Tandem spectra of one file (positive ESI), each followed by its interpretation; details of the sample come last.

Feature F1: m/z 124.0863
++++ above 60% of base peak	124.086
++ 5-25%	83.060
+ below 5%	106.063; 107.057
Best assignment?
The ion is C6H10N3+. This scan alone may not settle the call. It comes off at 487 s.
Assigned peaks: m/z 124.086 C6H10N3+ (precursor) | m/z 83.060 C4H7N2+ (C2H3N lost)

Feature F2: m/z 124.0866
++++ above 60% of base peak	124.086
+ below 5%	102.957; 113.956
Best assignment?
The ion is C6H10N3+. This scan alone may not settle the call. It comes off at 488 s.

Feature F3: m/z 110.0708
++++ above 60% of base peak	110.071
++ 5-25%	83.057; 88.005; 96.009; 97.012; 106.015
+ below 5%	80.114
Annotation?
C5H8N3+; most likely C5H7N3 as [M+H]+. No structure assigned. It comes off at 548 s.

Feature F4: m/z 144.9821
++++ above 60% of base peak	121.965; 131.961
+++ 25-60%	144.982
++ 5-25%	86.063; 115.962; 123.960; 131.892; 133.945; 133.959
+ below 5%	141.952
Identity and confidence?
Likely inorganic or metal-containing ion. It comes off at 556 s.

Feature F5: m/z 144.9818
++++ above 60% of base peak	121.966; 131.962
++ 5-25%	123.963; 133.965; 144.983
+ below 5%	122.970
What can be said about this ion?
Likely inorganic or metal-containing ion. It comes off at 557 s.

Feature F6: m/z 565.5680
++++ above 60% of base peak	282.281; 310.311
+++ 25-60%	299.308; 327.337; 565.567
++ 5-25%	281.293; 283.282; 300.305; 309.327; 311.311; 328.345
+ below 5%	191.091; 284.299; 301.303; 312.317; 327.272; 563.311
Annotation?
The ion is C36H73N2O2+. This scan alone may not settle the call. It comes off at 570 s.

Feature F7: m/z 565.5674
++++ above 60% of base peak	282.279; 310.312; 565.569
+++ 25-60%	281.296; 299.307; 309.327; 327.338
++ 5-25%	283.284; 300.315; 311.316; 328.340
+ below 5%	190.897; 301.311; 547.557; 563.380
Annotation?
[M+H]+ of C36H72N2O2; probably N-[2-(hexadecanoylamino)ethyl]octadecanamide, CCCCCCCCCCCCCCCCCC(=O)NCCNC(=O)CCCCCCCCCCCCCCC or a near isomer. Class: Fatty Acyls. It comes off at 571 s.
Assigned peaks: m/z 565.569 C36H73N2O2+ (precursor) | m/z 327.338 C20H43N2O+ | m/z 310.312 C20H40NO+ | m/z 309.327 C20H41N2+ | m/z 282.279 C18H36NO+ | m/z 281.296 C18H37N2+
Structure candidates for C36H72N2O2 [M+H]+, most likely first: N-[2-(hexadecanoylamino)ethyl]octadecanamide, CCCCCCCCCCCCCCCCCC(=O)NCCNC(=O)CCCCCCCCCCCCCCC (0.73) | none of these (0.27)

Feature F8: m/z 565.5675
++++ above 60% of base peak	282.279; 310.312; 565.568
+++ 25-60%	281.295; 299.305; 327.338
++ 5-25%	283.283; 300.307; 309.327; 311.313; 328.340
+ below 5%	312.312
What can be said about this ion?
[M+H]+ of C36H72N2O2; probably N-[2-(hexadecanoylamino)ethyl]octadecanamide, CCCCCCCCCCCCCCCCCC(=O)NCCNC(=O)CCCCCCCCCCCCCCC or a near isomer. Class: Fatty Acyls. It comes off at 572 s.
Assigned peaks: m/z 565.568 C36H73N2O2+ (precursor) | m/z 327.338 C20H43N2O+ | m/z 310.312 C20H40NO+ | m/z 309.327 C20H41N2+ | m/z 299.305 C18H39N2O+ | m/z 282.279 C18H36NO+ | m/z 281.295 C18H37N2+
Structure candidates for C36H72N2O2 [M+H]+, most likely first: N-[2-(hexadecanoylamino)ethyl]octadecanamide, CCCCCCCCCCCCCCCCCC(=O)NCCNC(=O)CCCCCCCCCCCCCCC (0.73) | none of these (0.27)

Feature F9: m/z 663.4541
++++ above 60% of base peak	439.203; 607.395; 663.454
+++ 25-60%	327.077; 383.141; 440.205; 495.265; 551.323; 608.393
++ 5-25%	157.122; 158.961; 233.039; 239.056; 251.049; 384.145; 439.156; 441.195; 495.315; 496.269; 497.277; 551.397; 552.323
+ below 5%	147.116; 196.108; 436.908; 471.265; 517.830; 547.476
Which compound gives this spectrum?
[M+H]+ of C42H63O4P, probably Tris(2,4-di-tert-butylphenyl)phosphate, CC(C)(C)c1ccc(OP(=O)(Oc2ccc(C(C)(C)C)cc2C(C)(C)C)Oc2ccc(C(C)(C)C)cc2C(C)(C)C)c(C(C)(C)C)c1. Class: Organic phosphoric acids and derivatives. It comes off at 573 s.
Assigned peaks: m/z 663.454 C42H64O4P+ (precursor) | m/z 608.393 C38H57O4P+• | m/z 551.323 C34H48O4P+ | m/z 497.277 C30H42O4P+ | m/z 495.265 C30H40O4P+ | m/z 471.265 C28H40O4P+ | m/z 439.203 C26H32O4P+ | m/z 383.141 C22H24O4P+ | m/z 147.116 C11H15+
Structure candidates for C42H63O4P [M+H]+, most likely first: Tris(2,4-di-tert-butylphenyl)phosphate, CC(C)(C)c1ccc(OP(=O)(Oc2ccc(C(C)(C)C)cc2C(C)(C)C)Oc2ccc(C(C)(C)C)cc2C(C)(C)C)c(C(C)(C)C)c1 (0.78) | none of these (0.22)

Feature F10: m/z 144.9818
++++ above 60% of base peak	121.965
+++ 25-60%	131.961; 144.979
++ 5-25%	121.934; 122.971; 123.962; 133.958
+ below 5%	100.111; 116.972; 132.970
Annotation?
Likely inorganic or metal-containing ion. It comes off at 583 s.

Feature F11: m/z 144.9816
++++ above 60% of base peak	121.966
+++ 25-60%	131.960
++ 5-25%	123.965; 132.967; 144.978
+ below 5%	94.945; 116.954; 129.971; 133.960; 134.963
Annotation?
Likely inorganic or metal-containing ion. It comes off at 587 s.

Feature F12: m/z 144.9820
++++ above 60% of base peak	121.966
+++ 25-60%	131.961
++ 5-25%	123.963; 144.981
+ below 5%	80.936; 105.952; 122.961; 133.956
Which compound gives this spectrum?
Likely inorganic or metal-containing ion. It comes off at 587 s.

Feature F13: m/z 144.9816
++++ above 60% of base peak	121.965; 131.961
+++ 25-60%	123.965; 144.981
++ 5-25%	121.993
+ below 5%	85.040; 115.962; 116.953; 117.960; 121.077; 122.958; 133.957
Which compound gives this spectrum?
Likely inorganic or metal-containing ion. It comes off at 589 s.

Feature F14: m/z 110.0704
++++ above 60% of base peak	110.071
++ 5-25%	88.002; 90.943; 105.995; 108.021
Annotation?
The ion is C5H8N3+. This scan alone may not settle the call. It comes off at 592 s.

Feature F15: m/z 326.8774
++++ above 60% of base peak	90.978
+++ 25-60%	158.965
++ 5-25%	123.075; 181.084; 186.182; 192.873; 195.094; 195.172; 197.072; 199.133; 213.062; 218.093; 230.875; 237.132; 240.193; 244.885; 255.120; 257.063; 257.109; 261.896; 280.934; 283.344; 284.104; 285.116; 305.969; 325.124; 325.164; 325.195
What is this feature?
Probably not a sample metabolite as such: salt cluster ion, C2H4O4Cl2F3Na3K+. This scan alone may not settle the call. It comes off at 592 s.

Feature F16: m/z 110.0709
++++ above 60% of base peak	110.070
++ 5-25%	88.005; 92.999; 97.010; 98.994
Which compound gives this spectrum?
Best ion formula, uncertain: C5H8N3+. It comes off at 593 s.

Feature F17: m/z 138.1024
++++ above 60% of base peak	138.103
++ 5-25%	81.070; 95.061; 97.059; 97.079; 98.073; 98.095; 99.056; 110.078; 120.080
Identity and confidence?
The ion is C7H12N3+. It comes off at 593 s.

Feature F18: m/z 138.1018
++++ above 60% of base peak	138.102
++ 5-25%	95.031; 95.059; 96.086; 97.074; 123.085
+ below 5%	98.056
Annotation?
Best ion formula, uncertain: C7H12N3+. This scan alone may not settle the call. It comes off at 598 s.

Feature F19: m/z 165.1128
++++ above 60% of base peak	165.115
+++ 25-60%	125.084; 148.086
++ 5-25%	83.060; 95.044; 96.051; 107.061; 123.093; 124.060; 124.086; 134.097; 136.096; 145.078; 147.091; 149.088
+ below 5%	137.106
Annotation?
Precursor loses NH3 to 148.086. Fragments with one fitting formula: 123.093 C7H11N2+, 83.060 C4H7N2+. It comes off at 599 s.

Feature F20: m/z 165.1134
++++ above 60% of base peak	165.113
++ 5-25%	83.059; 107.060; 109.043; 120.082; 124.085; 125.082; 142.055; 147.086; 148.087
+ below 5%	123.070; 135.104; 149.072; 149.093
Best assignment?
The ion is C8H13N4+. This scan alone may not settle the call. It comes off at 600 s.

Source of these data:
Organism listed for the study: Homo sapiens
Mass spectrometer: maXis
Study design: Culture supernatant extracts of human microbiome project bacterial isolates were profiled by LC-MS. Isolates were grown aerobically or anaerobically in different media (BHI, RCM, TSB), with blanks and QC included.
Sample metadata: strain: Staphylococcus aureus CM05; medium: brain heart infusion broth; setting: aerobic; material: culture supernatant; method: C18 reverse phase, positive ESI, maXis Impact HD; extract: SPE, 100% methanol elution
Title: HMP cultures full set
MassIVE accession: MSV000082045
